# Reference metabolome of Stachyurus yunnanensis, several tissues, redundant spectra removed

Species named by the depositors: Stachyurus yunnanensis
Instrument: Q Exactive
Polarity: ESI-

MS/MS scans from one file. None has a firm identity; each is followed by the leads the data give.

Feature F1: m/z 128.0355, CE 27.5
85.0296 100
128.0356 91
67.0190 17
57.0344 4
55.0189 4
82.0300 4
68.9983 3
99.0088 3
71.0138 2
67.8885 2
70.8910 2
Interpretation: [M-H]- of C5H7NO3; best candidate, uncertain: dimethadione, CC1(C)OC(=O)N=C1O. Estimated probability 0.51.
Peak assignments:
- 128.0356 = C5H6NO3- precursor
- 85.0296 = C4H5O2-
- 67.0190 = C4H3O-
- 57.0344 = C3H5O-
Ranked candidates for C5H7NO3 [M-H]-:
- dimethadione, CC1(C)OC(=O)N=C1O, p=51%
- 3-hydroxy-4-methylpyrrolidine-2,5-dione, CC1C(=O)NC(=O)C1O, p=13%
- 3-hydroxypiperidine-2,6-dione, O=C1CCC(O)C(=O)N1, p=4%
- 5-methyl-1,3-oxazinane-2,4-dione, CC1COC(=O)NC1=O, p=3%
- not listed, p=29%

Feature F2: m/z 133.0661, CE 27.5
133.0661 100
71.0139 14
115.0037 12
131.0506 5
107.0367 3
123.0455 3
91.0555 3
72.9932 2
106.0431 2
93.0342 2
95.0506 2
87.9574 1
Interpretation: Ion C9H9O-, likely [M-H]- of C9H10O; structure open.

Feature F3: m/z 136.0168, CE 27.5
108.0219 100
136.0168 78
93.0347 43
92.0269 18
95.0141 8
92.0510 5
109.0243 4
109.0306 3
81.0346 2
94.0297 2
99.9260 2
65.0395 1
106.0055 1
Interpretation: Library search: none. Formula: undetermined. Losses from the precursor: CO to 108.0219, CO2 to 92.0269. By mass alone: 95.0141 C5H3O2-.

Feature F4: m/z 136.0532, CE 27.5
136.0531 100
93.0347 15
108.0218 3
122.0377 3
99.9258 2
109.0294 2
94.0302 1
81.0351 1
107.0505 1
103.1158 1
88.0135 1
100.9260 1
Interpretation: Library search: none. Formula: undetermined. Losses from the precursor: C2H4 to 108.0218. By mass alone: 109.0294 C6H5O2-, 107.0505 C7H7O-, 94.0302 C5H4NO-, 93.0347 C6H5O-, 81.0351 C5H5O-.

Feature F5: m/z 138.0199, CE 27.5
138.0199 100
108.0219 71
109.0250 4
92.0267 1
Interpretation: Ion C6H4NO3-, likely [M-H]- of C6H5NO3; structure open.

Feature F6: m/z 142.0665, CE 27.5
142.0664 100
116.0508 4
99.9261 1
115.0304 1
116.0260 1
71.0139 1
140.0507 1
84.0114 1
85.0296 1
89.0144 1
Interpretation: Ion C10H8N-, likely [M-H]- of C10H9N; structure open.

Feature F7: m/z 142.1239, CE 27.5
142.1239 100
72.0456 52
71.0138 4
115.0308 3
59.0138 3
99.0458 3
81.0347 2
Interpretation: Ion C8H16NO-, likely [M-H]- of C8H17NO; structure open. Estimated probability 0.90.
Peak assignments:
- 142.1239 = C8H16NO- precursor
- 72.0456 = C3H6NO-

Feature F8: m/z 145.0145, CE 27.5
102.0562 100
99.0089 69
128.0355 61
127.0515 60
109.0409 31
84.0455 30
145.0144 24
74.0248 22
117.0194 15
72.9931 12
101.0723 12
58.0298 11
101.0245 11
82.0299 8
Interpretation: Best ion formula, uncertain: C5H5O5-. The call may need more than this one scan. Much of the strong signal is not assigned to this ion.
